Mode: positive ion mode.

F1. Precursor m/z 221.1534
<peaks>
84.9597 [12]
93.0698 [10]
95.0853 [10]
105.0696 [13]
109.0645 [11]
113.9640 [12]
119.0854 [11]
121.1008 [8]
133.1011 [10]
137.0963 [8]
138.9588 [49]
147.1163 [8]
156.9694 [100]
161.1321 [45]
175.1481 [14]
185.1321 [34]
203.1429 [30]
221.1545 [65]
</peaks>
Likely formula C14H20O2 ([M+H]+, ion C14H21O2+). Retention 293 s.

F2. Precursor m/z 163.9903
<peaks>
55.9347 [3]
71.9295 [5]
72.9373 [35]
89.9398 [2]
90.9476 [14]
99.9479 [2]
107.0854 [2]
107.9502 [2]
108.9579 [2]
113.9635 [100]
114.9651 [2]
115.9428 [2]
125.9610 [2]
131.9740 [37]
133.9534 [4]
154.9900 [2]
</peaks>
Reads as inorganic or metal-containing ion. Retention 293 s.

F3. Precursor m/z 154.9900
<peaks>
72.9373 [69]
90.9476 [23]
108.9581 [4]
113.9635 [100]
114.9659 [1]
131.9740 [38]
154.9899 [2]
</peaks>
Reads as inorganic or metal-containing ion. Retention 294 s.

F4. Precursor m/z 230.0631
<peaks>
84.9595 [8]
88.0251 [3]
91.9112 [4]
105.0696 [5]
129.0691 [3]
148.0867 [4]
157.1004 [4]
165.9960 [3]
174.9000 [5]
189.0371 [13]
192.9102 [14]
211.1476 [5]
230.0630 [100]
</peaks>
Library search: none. Formula: undetermined. By mass alone: 129.0691 C10H9+, 105.0696 C8H9+. Retention 295 s.

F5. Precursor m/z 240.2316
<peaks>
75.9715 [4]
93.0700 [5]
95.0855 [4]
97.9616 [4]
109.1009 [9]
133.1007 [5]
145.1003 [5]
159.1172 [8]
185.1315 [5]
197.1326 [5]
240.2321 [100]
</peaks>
Tentative composition C15H30NO+. Retention 297 s.

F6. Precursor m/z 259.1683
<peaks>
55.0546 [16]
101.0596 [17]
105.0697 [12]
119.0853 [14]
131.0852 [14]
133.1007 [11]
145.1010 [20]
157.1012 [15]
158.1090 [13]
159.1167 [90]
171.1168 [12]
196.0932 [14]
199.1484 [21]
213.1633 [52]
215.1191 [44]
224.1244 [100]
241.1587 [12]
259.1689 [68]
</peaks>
Composition C17H23O2+; not identified further. Retention 298 s.
Fragment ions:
  55.0546 C4H7+
  101.0596 C5H9O2+
  105.0697 C8H9+
  119.0853 C9H11+
  131.0852 C10H11+
  133.1007 C10H13+
  145.1010 C11H13+
  157.1012 C12H13+
  158.1090 C12H14+•
  159.1167 C12H15+
  171.1168 C13H15+ loss of C4H8O2
  199.1484 C15H19+ loss of C2H4O2
  213.1633 C16H21+ loss of CH2O2
  241.1587 C17H21O+ loss of H2O
  259.1689 C17H23O2+ precursor

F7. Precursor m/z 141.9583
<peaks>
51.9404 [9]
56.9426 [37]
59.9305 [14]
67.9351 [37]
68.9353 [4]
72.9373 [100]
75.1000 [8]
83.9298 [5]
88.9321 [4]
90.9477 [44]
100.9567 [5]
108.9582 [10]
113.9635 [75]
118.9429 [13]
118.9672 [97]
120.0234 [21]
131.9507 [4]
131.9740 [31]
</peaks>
Reads as inorganic or metal-containing ion. Retention 300 s.

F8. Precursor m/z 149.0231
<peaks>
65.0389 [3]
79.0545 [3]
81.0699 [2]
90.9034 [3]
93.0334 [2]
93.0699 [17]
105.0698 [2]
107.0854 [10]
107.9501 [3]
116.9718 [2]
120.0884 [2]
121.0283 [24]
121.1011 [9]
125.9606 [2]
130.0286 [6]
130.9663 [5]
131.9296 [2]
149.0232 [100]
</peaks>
Composition C8H5O3+; not identified further. May be an in-source fragment. Retention 300 s.

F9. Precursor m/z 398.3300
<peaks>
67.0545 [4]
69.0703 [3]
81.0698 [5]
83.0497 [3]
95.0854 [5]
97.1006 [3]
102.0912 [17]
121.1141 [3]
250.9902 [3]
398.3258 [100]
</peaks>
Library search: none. Formula: undetermined. By mass alone: 102.0912 C5H12NO+, 97.1006 C7H13+, 95.0854 C7H11+, 83.0497 C5H7O+, 81.0698 C6H9+, 69.0703 C5H9+, 67.0545 C5H7+. Retention 302 s.

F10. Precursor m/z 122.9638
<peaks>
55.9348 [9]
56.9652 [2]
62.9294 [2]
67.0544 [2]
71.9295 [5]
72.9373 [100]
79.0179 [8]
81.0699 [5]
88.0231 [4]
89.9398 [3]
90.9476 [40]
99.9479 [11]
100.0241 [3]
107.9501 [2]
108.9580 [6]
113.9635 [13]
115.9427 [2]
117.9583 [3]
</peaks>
Reads as inorganic or metal-containing ion. Retention 303 s.

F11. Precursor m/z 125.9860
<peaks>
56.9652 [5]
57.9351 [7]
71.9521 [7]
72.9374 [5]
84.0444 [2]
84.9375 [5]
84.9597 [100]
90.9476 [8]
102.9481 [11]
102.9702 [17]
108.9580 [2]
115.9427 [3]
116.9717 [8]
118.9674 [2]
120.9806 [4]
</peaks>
Reads as inorganic or metal-containing ion. Retention 303 s.

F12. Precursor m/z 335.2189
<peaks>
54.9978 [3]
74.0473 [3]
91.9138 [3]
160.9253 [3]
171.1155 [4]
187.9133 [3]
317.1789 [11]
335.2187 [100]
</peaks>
Tentative composition C18H32NaO4+. A better scan would help confirm this. Retention 304 s.

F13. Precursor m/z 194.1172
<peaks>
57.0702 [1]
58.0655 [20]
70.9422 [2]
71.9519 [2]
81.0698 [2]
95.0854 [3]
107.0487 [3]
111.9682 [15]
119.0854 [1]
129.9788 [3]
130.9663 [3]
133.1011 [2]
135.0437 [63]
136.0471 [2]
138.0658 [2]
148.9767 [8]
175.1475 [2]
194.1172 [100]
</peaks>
Tentatively (4-carboxyphenyl)methyl-trimethylazanium, C[N+](C)(C)Cc1ccc(C(=O)O)cc1 or a related isomer (C11H16NO2, [M]+). Retention 305 s.
Fragment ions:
  58.0655 C3H8N+
  95.0854 C7H11+ loss of C4H5NO2
  107.0487 C7H7O+ loss of C4H9NO
  135.0437 C8H7O2+ loss of C3H9N
  194.1172 C11H16NO2+ precursor
Structure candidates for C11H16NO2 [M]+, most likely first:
  (4-carboxyphenyl)methyl-trimethylazanium, C[N+](C)(C)Cc1ccc(C(=O)O)cc1: 49%
  (3-carboxyphenyl)methyl-trimethylazanium, C[N+](C)(C)Cc1cccc(C(=O)O)c1: 6%
  not listed: 45%

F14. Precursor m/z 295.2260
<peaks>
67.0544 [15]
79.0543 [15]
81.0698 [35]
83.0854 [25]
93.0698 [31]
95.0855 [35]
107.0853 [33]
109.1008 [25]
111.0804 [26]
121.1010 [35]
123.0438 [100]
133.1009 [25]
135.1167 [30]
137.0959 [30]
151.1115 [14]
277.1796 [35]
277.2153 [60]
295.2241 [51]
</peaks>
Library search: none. Formula: undetermined. Neutral losses: H2O to 277.2153. By mass alone: 151.1115 C10H15O+, 137.0959 C9H13O+, 135.1167 C10H15+, 133.1009 C10H13+, 123.0438 C7H7O2+, 121.1010 C9H13+, 111.0804 C7H11O+, 109.1008 C8H13+, 107.0853 C8H11+, 95.0855 C7H11+, 93.0698 C7H9+, 83.0854 C6H11+, 81.0698 C6H9+, 79.0543 C6H7+, 67.0544 C5H7+. Retention 305 s.

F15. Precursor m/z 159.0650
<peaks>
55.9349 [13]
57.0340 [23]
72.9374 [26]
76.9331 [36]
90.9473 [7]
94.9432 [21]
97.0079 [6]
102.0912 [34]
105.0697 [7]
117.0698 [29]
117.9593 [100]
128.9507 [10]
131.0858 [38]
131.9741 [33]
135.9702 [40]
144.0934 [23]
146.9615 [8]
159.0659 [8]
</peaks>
Reads as inorganic or metal-containing ion. A better scan would help confirm this. Retention 305 s.

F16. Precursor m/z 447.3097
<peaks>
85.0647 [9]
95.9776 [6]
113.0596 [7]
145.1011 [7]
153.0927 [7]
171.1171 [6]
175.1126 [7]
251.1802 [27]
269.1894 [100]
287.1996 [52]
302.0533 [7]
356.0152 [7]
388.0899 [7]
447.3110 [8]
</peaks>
Likely formula C27H42O5 ([M+H]+, ion C27H43O5+). Likely class: Steroids and steroid derivatives. Retention 309 s.
Fragment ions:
  85.0647 C5H9O+
  113.0596 C6H9O2+
  145.1011 C11H13+
  171.1171 C13H15+
  269.1894 C19H25O+
  287.1996 C19H27O2+
  447.3110 C27H43O5+ precursor

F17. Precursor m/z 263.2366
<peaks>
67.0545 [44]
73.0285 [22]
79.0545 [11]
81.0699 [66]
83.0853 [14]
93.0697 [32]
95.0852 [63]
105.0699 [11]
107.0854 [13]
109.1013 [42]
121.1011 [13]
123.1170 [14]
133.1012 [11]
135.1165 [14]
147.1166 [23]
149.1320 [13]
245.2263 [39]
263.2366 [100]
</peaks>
Composition C18H31O+; not identified further. Retention 310 s.
Fragment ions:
  67.0545 C5H7+
  79.0545 C6H7+
  81.0699 C6H9+
  83.0853 C6H11+
  93.0697 C7H9+
  95.0852 C7H11+
  105.0699 C8H9+
  107.0854 C8H11+
  109.1013 C8H13+
  121.1011 C9H13+
  123.1170 C9H15+
  133.1012 C10H13+
  135.1165 C10H15+
  147.1166 C11H15+
  149.1320 C11H17+
  245.2263 C18H29+ loss of H2O
  263.2366 C18H31O+ precursor

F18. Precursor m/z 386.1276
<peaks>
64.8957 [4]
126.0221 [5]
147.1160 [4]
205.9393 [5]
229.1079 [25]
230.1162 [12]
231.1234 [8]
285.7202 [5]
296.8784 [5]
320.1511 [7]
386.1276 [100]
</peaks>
Likely formula C18H19N5O3S ([M+H]+, ion C18H20N5O3S+). Retention 310 s.
Fragment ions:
  126.0221 C2H8NO3S+
  147.1160 C11H15+
  229.1079 C12H13N4O+
  230.1162 C12H14N4O+•
  231.1234 C12H15N4O+
  320.1511 C18H18N5O+ loss of H2O2S
  386.1276 C18H20N5O3S+ precursor
Structure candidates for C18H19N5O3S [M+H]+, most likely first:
  Nc1ccc(S(=O)(=O)Nc2nc3ccccc3nc2N2CCOCC2)cc1: 30%
  not listed: 70%

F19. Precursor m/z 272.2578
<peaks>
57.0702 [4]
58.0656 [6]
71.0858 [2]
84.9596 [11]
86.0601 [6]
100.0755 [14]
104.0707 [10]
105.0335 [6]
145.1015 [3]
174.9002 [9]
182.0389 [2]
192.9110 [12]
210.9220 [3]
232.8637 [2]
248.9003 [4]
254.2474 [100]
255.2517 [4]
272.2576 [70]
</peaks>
Likely formula C16H33NO2 ([M+H]+, ion C16H34NO2+). Retention 311 s.
Fragment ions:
  58.0656 C3H8N+
  86.0601 C4H8NO+
  100.0755 C5H10NO+
  104.0707 C4H10NO2+
  254.2474 C16H32NO+ loss of H2O
  272.2576 C16H34NO2+ precursor
Structure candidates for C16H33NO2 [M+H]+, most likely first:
  CCCCCCCCCCCCN1CCOC(O)C1 (in silico): 11%
  not listed: 89%

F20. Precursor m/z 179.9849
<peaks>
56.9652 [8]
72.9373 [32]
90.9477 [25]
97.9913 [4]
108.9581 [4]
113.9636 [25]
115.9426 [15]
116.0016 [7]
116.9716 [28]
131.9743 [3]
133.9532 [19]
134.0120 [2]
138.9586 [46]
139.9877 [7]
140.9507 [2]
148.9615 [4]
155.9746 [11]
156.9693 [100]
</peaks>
Probably not a sample metabolite as such: iron adduct ion, FeC5H6N3O+. Retention 315 s.

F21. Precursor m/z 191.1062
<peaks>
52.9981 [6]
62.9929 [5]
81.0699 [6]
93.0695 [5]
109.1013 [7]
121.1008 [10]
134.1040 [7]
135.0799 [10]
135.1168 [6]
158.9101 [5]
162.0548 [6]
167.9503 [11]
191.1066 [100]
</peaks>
Likely formula C12H14O2 ([M+H]+, ion C12H15O2+). Retention 316 s.
Fragment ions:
  81.0699 C6H9+
  93.0695 C7H9+ loss of C5H6O2
  109.1013 C8H13+ loss of C4H2O2
  121.1008 C9H13+ loss of C3H2O2
  135.0799 C9H11O+ loss of C3H4O
  135.1168 C10H15+ loss of C2O2
  191.1066 C12H15O2+ precursor
Structure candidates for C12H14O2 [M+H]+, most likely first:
  Benzyl trans-2-methyl-2-butenoate, CC=C(C)C(=O)OCc1ccccc1: 32%
  2-phenylmethoxy-3,4-dihydro-2H-pyran, C1=COC(OCc2ccccc2)CC1: 6%
  spiro[1,3-benzodioxole-2,1'-cyclohexane], c1ccc2c(c1)OC1(CCCCC1)O2: 4%
  not listed: 58%

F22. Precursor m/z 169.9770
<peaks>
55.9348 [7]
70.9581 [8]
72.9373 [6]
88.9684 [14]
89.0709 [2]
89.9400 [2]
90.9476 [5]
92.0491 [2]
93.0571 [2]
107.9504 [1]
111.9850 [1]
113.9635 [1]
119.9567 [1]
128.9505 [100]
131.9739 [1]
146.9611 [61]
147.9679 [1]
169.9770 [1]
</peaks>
Reads as inorganic or metal-containing ion. Retention 316 s.

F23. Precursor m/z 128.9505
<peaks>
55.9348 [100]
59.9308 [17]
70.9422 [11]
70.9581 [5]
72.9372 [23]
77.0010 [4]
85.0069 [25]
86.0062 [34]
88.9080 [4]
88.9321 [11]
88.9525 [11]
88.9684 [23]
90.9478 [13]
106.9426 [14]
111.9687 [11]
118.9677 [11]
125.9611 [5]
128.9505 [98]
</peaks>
Reads as inorganic or metal-containing ion. Retention 317 s.

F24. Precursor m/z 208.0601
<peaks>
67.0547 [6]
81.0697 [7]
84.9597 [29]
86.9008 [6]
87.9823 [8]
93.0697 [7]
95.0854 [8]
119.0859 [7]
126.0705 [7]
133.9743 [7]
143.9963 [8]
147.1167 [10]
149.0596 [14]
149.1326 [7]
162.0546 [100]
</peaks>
Likely formula C10H9NO4 ([M+H]+, ion C10H10NO4+). Retention 319 s.
Fragment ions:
  67.0547 C5H7+
  93.0697 C7H9+
  149.0596 C9H9O2+ loss of CHNO2
  162.0546 C9H8NO2+ loss of CH2O2

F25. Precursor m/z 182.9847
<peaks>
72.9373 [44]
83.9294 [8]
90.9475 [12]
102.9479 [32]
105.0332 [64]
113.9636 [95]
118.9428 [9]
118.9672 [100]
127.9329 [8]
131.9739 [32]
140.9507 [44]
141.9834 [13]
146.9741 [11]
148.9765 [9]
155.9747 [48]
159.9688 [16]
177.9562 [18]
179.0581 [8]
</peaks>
Reads as inorganic or metal-containing ion. Retention 323 s.

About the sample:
Species: Mus musculus
Acquired on: Q Exactive
Study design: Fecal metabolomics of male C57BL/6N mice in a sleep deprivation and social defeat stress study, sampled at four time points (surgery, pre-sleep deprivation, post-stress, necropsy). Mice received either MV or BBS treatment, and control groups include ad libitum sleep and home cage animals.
Sleep: sleep deprivation
Strain: C57BL/6N
Method: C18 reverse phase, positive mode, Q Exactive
Time: necropsy
Extract: methanol-water (1:1)
Material: stool
Treatment: BBS (control)
Latitude and longitude as deposited: 42.06 N, 87.67 W
Study: ONR Primary - Stool
Keywords: sleep, GNPS, ONR, Stool, Metabolomics
